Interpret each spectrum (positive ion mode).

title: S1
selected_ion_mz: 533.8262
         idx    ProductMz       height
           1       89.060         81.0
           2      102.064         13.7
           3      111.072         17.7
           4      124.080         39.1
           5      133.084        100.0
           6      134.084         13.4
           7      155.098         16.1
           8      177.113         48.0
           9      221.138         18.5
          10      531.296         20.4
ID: By mass alone: 89.060 C4H9O2+. Possible markers: 89.060 (polyethylene glycol unit). Observed at 4.0 min.

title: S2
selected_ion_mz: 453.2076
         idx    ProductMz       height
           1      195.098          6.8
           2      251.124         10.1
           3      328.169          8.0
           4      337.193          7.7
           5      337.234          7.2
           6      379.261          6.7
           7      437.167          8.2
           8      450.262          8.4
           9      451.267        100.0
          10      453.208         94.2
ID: Tentative composition C21H34NaO9+. This ion alone may not settle the call. Observed at 4.0 min.

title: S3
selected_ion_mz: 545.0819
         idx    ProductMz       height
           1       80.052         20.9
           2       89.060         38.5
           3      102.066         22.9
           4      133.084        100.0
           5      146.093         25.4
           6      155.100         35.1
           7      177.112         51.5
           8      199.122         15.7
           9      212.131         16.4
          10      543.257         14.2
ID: By mass alone: 102.066 C3H8N3O+, 89.060 C4H9O2+. Possible markers: 89.060 (polyethylene glycol unit). Observed at 4.0 min.

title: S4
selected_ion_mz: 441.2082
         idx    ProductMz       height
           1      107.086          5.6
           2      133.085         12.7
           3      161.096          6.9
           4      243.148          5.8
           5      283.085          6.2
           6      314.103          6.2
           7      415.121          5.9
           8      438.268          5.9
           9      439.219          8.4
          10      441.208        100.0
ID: Tentative composition C21H30N4NaO5+. This ion alone may not settle the call. Observed at 4.0 min.
Fragment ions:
- m/z 107.086 C8H11+
- m/z 161.096 C11H13O+
- m/z 243.148 C15H19N2O+
- m/z 441.208 C21H30N4NaO5+ (precursor)

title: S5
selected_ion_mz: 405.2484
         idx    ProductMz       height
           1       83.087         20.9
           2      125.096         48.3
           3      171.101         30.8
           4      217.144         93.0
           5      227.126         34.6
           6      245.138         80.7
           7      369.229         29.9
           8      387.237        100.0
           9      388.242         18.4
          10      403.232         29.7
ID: Tentative composition C20H37O8+. Observed at 4.0 min.
Fragment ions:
- m/z 125.096 C8H13O+
- m/z 171.101 C9H15O3+
- m/z 227.126 C12H19O4+
- m/z 245.138 C12H21O5+
- m/z 387.237 C20H35O7+ loss of H2O

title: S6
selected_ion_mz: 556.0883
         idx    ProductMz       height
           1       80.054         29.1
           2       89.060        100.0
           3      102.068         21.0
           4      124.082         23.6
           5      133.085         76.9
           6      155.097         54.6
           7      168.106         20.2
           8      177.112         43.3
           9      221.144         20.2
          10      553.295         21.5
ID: Unassigned. Observed at 4.0 min.

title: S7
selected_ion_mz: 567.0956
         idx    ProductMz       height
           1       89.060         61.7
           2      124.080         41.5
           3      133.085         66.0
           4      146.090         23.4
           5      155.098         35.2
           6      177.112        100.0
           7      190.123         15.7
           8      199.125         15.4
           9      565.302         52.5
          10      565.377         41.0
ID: By mass alone: 133.085 C6H13O3+, 89.060 C4H9O2+. Possible markers: 133.085 (polyethylene glycol unit), 89.060 (polyethylene glycol unit). Observed at 4.0 min.

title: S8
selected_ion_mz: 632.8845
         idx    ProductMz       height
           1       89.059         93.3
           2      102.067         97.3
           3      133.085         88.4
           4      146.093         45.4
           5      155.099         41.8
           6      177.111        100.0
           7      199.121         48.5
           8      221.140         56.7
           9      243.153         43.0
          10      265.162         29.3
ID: By mass alone: 133.085 C6H13O3+, 89.059 C4H9O2+. Possible markers: 133.085 (polyethylene glycol unit), 89.059 (polyethylene glycol unit). Observed at 4.1 min.

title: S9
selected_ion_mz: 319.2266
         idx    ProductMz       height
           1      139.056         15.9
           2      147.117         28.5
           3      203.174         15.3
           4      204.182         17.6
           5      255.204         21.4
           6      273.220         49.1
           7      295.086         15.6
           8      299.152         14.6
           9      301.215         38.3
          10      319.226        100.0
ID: Mass differences fit H2O to 301.215, CH2O2 to 273.220. Observed at 4.1 min.

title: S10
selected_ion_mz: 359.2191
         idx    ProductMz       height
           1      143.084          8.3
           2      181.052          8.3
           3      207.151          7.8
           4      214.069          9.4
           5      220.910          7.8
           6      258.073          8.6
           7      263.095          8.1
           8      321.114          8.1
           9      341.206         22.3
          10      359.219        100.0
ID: By mass alone: 143.084 C11H11+. Observed at 4.1 min.

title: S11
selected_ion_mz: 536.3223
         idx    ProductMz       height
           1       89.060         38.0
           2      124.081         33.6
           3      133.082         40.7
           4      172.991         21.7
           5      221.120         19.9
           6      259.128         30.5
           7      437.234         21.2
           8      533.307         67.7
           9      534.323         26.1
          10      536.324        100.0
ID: By mass alone: 89.060 C4H9O2+. Possible markers: 89.060 (polyethylene glycol unit). Observed at 4.1 min.

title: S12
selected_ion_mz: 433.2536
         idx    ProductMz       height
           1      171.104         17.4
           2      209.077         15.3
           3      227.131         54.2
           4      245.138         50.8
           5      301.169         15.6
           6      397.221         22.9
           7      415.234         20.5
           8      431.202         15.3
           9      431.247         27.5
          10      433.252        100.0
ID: Not annotated. Observed at 4.2 min.

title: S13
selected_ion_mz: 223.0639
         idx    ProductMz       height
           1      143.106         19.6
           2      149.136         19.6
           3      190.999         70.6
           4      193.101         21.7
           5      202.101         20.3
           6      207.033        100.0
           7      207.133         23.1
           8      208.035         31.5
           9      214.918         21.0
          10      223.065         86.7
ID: Likely siloxane background ion. A better scan would help confirm this. Observed at 4.2 min.

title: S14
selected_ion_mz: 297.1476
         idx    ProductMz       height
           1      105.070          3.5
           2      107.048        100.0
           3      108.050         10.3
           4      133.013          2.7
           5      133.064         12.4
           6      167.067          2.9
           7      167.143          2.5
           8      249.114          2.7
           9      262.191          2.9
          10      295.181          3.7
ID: C19H21O3+; most likely C19H20O3 as [M+H]+. No structure assigned. A better scan would help confirm this. Observed at 4.2 min.
Chance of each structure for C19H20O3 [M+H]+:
- Platyphyllenone, O=C(C=CCCc1ccc(O)cc1)CCc1ccc(O)cc1, p=0.18
- none of these, p=0.82
Fragment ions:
- m/z 107.048 C7H7O+
- m/z 133.064 C9H9O+

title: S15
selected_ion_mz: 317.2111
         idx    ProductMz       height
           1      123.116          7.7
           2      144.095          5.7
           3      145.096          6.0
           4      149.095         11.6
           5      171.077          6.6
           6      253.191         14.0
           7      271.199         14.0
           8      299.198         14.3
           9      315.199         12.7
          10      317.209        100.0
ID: Composition C20H29O3+; not identified further. Observed at 4.3 min.
